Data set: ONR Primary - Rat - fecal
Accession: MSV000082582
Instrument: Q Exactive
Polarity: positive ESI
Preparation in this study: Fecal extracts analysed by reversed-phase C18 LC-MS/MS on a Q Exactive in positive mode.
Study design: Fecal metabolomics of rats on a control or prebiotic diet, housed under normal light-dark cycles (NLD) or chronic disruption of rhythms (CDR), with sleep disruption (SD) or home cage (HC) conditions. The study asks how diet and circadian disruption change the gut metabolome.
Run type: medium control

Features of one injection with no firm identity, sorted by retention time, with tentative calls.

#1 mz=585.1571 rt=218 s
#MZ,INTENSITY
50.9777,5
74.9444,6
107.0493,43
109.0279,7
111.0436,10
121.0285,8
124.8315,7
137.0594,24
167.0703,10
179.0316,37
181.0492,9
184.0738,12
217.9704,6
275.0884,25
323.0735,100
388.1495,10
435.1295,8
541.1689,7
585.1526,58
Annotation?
Small ions: 167.0703 C9H11O3+, 111.0436 C6H7O2+, 109.0279 C6H5O2+, 107.0493 C7H7O+.

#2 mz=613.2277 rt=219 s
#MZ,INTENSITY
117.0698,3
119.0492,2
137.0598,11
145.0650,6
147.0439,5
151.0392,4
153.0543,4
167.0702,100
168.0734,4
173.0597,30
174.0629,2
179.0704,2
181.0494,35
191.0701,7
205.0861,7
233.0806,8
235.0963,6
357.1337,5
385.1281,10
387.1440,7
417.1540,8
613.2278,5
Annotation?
Ion formula probably C32H37O12+. (p = 0.82).
Fragment ions: 613.2278 C32H37O12+ (precursor); 417.1540 C22H25O8+; 387.1440 C21H23O7+; 385.1281 C21H21O7+; 357.1337 C20H21O6+; 235.0963 C13H15O4+; 233.0806 C13H13O4+; 205.0861 C12H13O3+; 191.0701 C11H11O3+; 181.0494 C9H9O4+; 173.0597 C11H9O2+; 167.0702 C9H11O3+; 147.0439 C9H7O2+; 145.0650 C10H9O+; 137.0598 C8H9O2+

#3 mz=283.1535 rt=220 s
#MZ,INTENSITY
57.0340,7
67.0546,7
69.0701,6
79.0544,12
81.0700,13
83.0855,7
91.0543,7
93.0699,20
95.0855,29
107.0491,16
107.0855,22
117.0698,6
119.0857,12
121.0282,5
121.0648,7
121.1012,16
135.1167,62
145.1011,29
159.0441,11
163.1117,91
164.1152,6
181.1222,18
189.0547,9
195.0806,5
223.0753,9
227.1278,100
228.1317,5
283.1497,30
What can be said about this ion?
C15H23O5+; most likely C15H22O5 as [M+H]+. No structure assigned. (p = 0.80).
Fragment ions: 227.1278 C12H19O4+; 195.0806 C14H11O+; 181.1222 C11H17O2+; 163.1117 C11H15O+; 145.1011 C11H13+; 135.1167 C10H15+; 121.1012 C9H13+; 121.0648 C8H9O+; 121.0282 C7H5O2+; 119.0857 C9H11+; 117.0698 C9H9+; 107.0855 C8H11+; 107.0491 C7H7O+; 95.0855 C7H11+; 93.0699 C7H9+; 91.0543 C7H7+; 83.0855 C6H11+; 81.0700 C6H9+; 79.0544 C6H7+; 69.0701 C5H9+; 67.0546 C5H7+; 57.0340 C3H5O+

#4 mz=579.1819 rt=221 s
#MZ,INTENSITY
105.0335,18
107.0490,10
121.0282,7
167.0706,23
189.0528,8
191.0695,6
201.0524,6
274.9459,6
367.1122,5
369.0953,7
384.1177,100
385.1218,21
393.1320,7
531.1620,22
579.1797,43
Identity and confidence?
Small ions: 167.0706 C9H11O3+, 107.0490 C7H7O+.

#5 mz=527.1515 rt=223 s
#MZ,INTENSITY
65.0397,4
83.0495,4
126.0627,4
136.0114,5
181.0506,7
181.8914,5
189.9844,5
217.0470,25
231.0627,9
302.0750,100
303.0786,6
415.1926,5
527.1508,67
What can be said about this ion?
Ion formula probably C25H28NaO11+. (p = 0.79).
Fragment ions: 527.1508 C25H28NaO11+ (precursor); 302.0750 C14H15NaO6+•; 231.0627 C11H12NaO4+; 217.0470 C10H10NaO4+

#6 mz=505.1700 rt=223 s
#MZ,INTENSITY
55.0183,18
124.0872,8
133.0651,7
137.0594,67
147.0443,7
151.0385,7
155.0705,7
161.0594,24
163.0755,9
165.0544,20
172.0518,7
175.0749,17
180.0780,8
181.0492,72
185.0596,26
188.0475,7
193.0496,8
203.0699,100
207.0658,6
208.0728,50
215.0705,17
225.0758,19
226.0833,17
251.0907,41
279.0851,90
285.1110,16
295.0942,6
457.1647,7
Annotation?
Ion formula probably C25H29O11+. (p = 0.82).
Fragment ions: 285.1110 C17H17O4+; 251.0907 C13H15O5+; 226.0833 C11H14O5+•; 225.0758 C11H13O5+; 215.0705 C13H11O3+; 208.0728 C11H12O4+•; 207.0658 C11H11O4+; 203.0699 C12H11O3+; 193.0496 C10H9O4+; 185.0596 C12H9O2+; 181.0492 C9H9O4+; 175.0749 C11H11O2+; 165.0544 C9H9O3+; 163.0755 C10H11O2+; 161.0594 C10H9O2+; 155.0705 C8H11O3+; 151.0385 C8H7O3+; 147.0443 C9H7O2+; 137.0594 C8H9O2+; 133.0651 C9H9O+; 55.0183 C3H3O+

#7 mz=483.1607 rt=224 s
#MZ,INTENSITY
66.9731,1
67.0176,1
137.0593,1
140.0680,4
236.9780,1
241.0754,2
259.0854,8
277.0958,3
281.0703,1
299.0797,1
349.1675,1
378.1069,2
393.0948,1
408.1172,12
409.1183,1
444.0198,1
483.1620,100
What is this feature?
The ion is C24H28NaO9+. Another ion of the same compound would help confirm this.

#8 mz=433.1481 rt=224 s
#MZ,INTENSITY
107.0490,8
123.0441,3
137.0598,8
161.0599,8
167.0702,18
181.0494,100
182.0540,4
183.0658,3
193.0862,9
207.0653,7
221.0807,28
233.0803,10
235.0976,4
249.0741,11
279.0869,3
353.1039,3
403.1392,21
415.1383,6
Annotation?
C22H25O9+; most likely C22H24O9 as [M+H]+. No structure assigned. (p = 0.84).
Possible structures for C22H24O9 [M+H]+ (probability): C=C(C(=O)c1cc(OC)c(O)c(OC)c1)C(CO)C(=O)c1cc(OC)c(O)c(OC)c1, p=0.18; COc1cc(C2OC(=O)C3C(c4cc(OC)c(O)c(OC)c4)OCC23)cc(OC)c1O (in silico), p=0.09; something else, p=0.73
Fragment ions: 415.1383 C22H23O8+; 403.1392 C21H23O8+; 233.0803 C13H13O4+; 221.0807 C12H13O4+; 207.0653 C11H11O4+; 193.0862 C11H13O3+; 181.0494 C9H9O4+; 167.0702 C9H11O3+; 161.0599 C10H9O2+; 137.0598 C8H9O2+; 107.0490 C7H7O+

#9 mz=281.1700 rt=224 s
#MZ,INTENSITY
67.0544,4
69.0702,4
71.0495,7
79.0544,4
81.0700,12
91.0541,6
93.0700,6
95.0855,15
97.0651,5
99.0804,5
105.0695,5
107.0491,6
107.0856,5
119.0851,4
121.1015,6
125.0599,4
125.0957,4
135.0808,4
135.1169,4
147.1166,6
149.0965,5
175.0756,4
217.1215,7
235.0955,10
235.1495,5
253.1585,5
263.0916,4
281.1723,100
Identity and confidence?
Small ions: 149.0965 C10H13O+, 135.1169 C10H15+, 135.0808 C9H11O+, 125.0957 C8H13O+, 121.1015 C9H13+, 107.0856 C8H11+, 107.0491 C7H7O+, 99.0804 C6H11O+, 97.0651 C6H9O+, 95.0855 C7H11+, 93.0700 C7H9+, 91.0541 C7H7+, 81.0700 C6H9+, 79.0544 C6H7+, 71.0495 C4H7O+, 69.0702 C5H9+, 67.0544 C5H7+. Possible markers: 91.0541 (benzyl or tropylium).

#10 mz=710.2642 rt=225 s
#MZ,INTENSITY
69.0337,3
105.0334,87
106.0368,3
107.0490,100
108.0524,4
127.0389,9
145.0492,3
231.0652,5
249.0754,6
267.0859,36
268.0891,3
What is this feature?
Tentative formulas, best first: C33H44NO16+ 0.74. If right, neutral C33H40O16, [M+NH4]+. Under C33H44NO16+: main product ions: 267.0859 C13H15O6+, 249.0754 C13H13O5+, 231.0652 C13H11O4+, 127.0389 C6H7O3+, 107.0490 C7H7O+, 105.0334 C7H5O+.

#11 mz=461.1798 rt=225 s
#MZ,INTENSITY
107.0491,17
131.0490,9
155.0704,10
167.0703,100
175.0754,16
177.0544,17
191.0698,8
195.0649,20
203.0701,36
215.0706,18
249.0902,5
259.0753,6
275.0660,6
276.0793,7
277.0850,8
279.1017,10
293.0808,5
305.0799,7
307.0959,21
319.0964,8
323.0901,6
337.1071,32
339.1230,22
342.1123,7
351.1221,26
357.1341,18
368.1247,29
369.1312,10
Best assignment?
C24H29O9+; most likely C24H28O9 as [M+H]+. No structure assigned. (p = 0.86).
Fragment ions: 368.1247 C21H20O6+•; 357.1341 C20H21O6+; 351.1221 C21H19O5+; 339.1230 C20H19O5+; 279.1017 C18H15O3+; 249.0902 C17H13O2+; 215.0706 C13H11O3+; 203.0701 C12H11O3+; 195.0649 C10H11O4+; 191.0698 C11H11O3+; 177.0544 C10H9O3+; 175.0754 C11H11O2+; 167.0703 C9H11O3+; 155.0704 C8H11O3+; 131.0490 C9H7O+; 107.0491 C7H7O+

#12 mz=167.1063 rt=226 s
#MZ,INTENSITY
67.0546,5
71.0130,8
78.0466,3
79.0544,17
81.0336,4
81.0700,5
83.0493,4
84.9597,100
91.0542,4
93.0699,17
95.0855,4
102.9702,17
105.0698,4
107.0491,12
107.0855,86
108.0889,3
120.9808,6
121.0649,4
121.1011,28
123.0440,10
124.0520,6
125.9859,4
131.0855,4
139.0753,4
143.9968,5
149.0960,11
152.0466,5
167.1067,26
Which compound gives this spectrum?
The ion is C10H15O2+. (p = 1.00).
Fragment ions: 167.1067 C10H15O2+ (precursor); 149.0960 C10H13O+; 123.0440 C7H7O2+; 121.1011 C9H13+; 121.0649 C8H9O+; 107.0855 C8H11+; 107.0491 C7H7O+; 105.0698 C8H9+; 95.0855 C7H11+; 93.0699 C7H9+; 83.0493 C5H7O+; 81.0700 C6H9+; 79.0544 C6H7+; 71.0130 C3H3O2+; 67.0546 C5H7+

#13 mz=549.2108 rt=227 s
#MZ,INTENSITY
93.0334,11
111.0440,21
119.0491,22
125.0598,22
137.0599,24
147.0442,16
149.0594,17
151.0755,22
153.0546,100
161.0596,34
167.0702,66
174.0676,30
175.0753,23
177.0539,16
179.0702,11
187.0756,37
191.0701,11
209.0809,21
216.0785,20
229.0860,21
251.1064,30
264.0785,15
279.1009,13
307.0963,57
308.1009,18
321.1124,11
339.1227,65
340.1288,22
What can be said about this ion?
Ion formula probably C31H33O9+. (p = 0.74).
Fragment ions: 339.1227 C20H19O5+; 321.1124 C20H17O4+; 307.0963 C19H15O4+; 279.1009 C18H15O3+; 264.0785 C17H12O3+•; 251.1064 C17H15O2+; 229.0860 C14H13O3+; 216.0785 C13H12O3+•; 209.0809 C11H13O4+; 191.0701 C11H11O3+; 187.0756 C12H11O2+; 179.0702 C10H11O3+; 177.0539 C10H9O3+; 175.0753 C11H11O2+; 174.0676 C11H10O2+•; 167.0702 C9H11O3+; 161.0596 C10H9O2+; 153.0546 C8H9O3+; 151.0755 C9H11O2+; 149.0594 C9H9O2+; 147.0442 C9H7O2+; 137.0599 C8H9O2+; 125.0598 C7H9O2+; 119.0491 C8H7O+; 111.0440 C6H7O2+; 93.0334 C6H5O+

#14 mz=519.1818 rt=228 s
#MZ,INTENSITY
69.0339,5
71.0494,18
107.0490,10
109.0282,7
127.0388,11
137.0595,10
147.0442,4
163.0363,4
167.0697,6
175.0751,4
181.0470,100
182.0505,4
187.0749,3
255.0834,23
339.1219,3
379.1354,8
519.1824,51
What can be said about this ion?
Ion formula probably C24H32NaO11+. (p = 0.85).
Fragment ions: 519.1824 C24H32NaO11+ (precursor); 379.1354 C17H24NaO8+; 255.0834 C10H16NaO6+; 181.0470 C7H10NaO4+; 167.0697 C9H11O3+; 137.0595 C8H9O2+; 127.0388 C6H7O3+; 109.0282 C6H5O2+; 107.0490 C7H7O+; 71.0494 C4H7O+; 69.0339 C4H5O+

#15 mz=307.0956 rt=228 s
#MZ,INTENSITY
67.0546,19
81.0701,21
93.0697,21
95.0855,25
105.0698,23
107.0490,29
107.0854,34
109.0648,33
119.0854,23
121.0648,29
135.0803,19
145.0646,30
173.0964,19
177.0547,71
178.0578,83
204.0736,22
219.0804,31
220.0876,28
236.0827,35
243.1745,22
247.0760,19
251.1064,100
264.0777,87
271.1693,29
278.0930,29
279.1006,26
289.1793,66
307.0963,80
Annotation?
Ion formula probably C19H15O4+. (p = 0.90).
Fragment ions: 307.0963 C19H15O4+ (precursor); 279.1006 C18H15O3+; 278.0930 C18H14O3+•; 264.0777 C17H12O3+•; 251.1064 C17H15O2+; 247.0760 C17H11O2+; 236.0827 C16H12O2+•; 220.0876 C16H12O+•; 219.0804 C16H11O+; 177.0547 C10H9O3+; 145.0646 C10H9O+; 121.0648 C8H9O+; 109.0648 C7H9O+; 107.0490 C7H7O+; 105.0698 C8H9+; 93.0697 C7H9+; 67.0546 C5H7+

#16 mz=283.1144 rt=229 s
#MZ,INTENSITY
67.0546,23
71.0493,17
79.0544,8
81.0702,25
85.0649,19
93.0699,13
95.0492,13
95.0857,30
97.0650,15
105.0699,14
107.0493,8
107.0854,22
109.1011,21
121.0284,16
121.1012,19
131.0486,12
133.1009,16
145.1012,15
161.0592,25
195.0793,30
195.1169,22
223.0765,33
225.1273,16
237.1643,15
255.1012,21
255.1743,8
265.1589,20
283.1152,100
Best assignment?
Ion formula probably C12H20NaO6+. This spectrum alone may not be enough to confirm it. (p = 0.66).
Fragment ions: 283.1152 C12H20NaO6+ (precursor); 161.0592 C10H9O2+; 145.1012 C11H13+; 133.1009 C10H13+; 131.0486 C9H7O+; 121.1012 C9H13+; 121.0284 C7H5O2+; 109.1011 C8H13+; 107.0854 C8H11+; 107.0493 C7H7O+; 105.0699 C8H9+; 97.0650 C6H9O+; 95.0857 C7H11+; 95.0492 C6H7O+; 93.0699 C7H9+; 85.0649 C5H9O+; 81.0702 C6H9+; 79.0544 C6H7+; 71.0493 C4H7O+; 67.0546 C5H7+

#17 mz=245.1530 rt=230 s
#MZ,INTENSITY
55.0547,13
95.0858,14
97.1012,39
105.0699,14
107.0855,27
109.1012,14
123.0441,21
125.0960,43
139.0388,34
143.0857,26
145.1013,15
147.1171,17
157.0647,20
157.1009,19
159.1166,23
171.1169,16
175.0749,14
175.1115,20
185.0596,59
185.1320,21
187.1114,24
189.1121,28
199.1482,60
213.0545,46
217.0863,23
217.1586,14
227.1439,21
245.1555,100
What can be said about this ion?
Mass differences fit H2O to 227.1439, CO to 217.1586, CH2O2 to 199.1482, C2H4O2 to 185.1320. Small ions: 171.1169 C13H15+, 159.1166 C12H15+, 157.1009 C12H13+, 147.1171 C11H15+, 145.1013 C11H13+, 143.0857 C11H11+, 125.0960 C8H13O+, 123.0441 C7H7O2+, 109.1012 C8H13+, 107.0855 C8H11+, 105.0699 C8H9+, 97.1012 C7H13+, 95.0858 C7H11+, 55.0547 C4H7+.

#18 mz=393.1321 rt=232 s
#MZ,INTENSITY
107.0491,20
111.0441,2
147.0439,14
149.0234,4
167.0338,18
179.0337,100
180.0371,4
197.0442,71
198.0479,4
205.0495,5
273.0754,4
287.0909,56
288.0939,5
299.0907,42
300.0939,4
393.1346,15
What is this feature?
[M+H]+ of C23H20O6; a weak lead is methylphelligrin A, COc1cc2c(c(O)c1Cc1ccccc1O)C(=O)CC(c1ccc(O)cc1)O2 or something close to it. Class: Diarylheptanoids. (p = 0.52).
Possible structures for C23H20O6 [M+H]+ (probability): COc1cc(O)c(Cc2ccccc2O)c(O)c1C(=O)C=Cc1ccc(O)cc1, p=0.17; methylphelligrin A, COc1cc2c(c(O)c1Cc1ccccc1O)C(=O)CC(c1ccc(O)cc1)O2, p=0.14; Methylphelligrin B, COc1cc(O)c2c(c1Cc1ccccc1O)OC(c1ccc(O)cc1)CC2=O, p=0.11; COc1cc(O)c(Cc2ccccc2O)c2c1C(=O)CC(c1ccc(O)cc1)O2 (in silico), p=0.10; something else, p=0.48
Fragment ions: 393.1346 C23H21O6+ (precursor); 299.0907 C17H15O5+; 287.0909 C16H15O5+; 273.0754 C15H13O5+; 205.0495 C11H9O4+; 197.0442 C9H9O5+; 179.0337 C9H7O4+; 167.0338 C8H7O4+; 147.0439 C9H7O2+; 107.0491 C7H7O+

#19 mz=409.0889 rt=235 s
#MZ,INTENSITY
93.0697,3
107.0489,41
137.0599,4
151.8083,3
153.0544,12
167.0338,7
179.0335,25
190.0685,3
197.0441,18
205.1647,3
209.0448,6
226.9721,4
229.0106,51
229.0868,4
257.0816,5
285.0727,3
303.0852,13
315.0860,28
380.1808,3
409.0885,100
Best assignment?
[M+Na]+ of C20H18O8; probably Cleomiscosin A, COc1cc(C2Oc3c(OC)cc4ccc(=O)oc4c3OC2CO)ccc1O or a near isomer. Class: Coumarinolignans. (p = 0.78).
Possible structures for C20H18O8 [M+Na]+ (probability): Cleomiscosin A, COc1cc(C2Oc3c(OC)cc4ccc(=O)oc4c3OC2CO)ccc1O, p=0.19; Cleomiscosin B, COc1cc(C2Oc3c(c(OC)cc4ccc(=O)oc34)OC2CO)ccc1O, p=0.06; something else, p=0.75
Fragment ions: 409.0885 C20H18NaO8+ (precursor); 315.0860 C17H15O6+; 303.0852 C16H15O6+; 285.0727 C14H14NaO5+; 257.0816 C15H13O4+; 229.0106 C10H6NaO5+; 209.0448 C10H9O5+; 197.0441 C9H9O5+; 179.0335 C9H7O4+; 167.0338 C8H7O4+; 153.0544 C8H9O3+; 137.0599 C8H9O2+; 107.0489 C7H7O+; 93.0697 C7H9+
